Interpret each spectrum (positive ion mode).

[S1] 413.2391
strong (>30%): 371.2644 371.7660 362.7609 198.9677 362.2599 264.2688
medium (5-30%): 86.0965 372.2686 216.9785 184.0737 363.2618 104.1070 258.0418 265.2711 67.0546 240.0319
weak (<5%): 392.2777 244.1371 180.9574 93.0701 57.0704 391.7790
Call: Not annotated. RT = 7.4 min

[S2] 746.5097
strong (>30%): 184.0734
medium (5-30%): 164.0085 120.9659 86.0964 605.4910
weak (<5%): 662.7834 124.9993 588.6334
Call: Tentative composition C41H74NNaO7P+. RT = 8.1 min.
Peak assignments: 86.0964: C5H12N+; 164.0085: C2H8NNaO4P+

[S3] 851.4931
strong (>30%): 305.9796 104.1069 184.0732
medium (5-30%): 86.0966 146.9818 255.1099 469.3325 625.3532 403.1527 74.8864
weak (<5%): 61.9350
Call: No annotation. RT = 8.3 min

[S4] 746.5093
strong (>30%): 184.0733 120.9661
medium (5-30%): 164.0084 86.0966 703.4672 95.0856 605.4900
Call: Tentative composition C41H74NNaO7P+. RT = 8.6 min.
Peak assignments: 86.0966: C5H12N+; 95.0856: C7H11+; 164.0084: C2H8NNaO4P+; 605.4900: C39H66NaO3+; 703.4672: C39H69NaO7P+ (C2H5N lost)

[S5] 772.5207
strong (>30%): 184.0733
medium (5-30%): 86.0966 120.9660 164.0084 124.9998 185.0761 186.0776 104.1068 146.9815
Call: Unassigned. RT = 8.7 min

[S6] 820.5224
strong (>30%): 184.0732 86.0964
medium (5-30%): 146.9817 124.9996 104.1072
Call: Unassigned. RT = 8.8 min

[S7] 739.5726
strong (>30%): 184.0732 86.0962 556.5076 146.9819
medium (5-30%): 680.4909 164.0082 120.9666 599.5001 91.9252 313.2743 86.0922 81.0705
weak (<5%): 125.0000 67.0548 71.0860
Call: Likely the lipid SM 37:4;O2 (C42H79N2O6P, [M+H]+). RT = 8.8 min.
Peak assignments: 67.0548: C5H7+; 71.0860: C5H11+; 81.0705: C6H9+; 86.0962: C5H12N+; 125.0000: C2H6O4P+; 184.0732: C5H15NO4P+; 313.2743: C19H37O3+; 556.5076: C37H66NO2+

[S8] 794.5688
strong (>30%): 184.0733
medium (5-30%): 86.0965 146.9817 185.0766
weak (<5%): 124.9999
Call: Tentative composition C45H81NO8P+. RT = 8.8 min.
Peak assignments: 86.0965: C5H12N+; 124.9999: C2H6O4P+; 184.0733: C5H15NO4P+

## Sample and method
Source: Homo sapiens
Instrument: Q Exactive
Preparation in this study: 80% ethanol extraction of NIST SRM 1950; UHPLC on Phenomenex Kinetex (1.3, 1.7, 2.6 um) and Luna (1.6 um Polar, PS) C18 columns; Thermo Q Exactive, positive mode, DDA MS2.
Sample: dose: dilution factor 625; method: Kinetex 1.3 um C18; material: serum (NIST SRM 1950); extract: 80% ethanol
Dataset: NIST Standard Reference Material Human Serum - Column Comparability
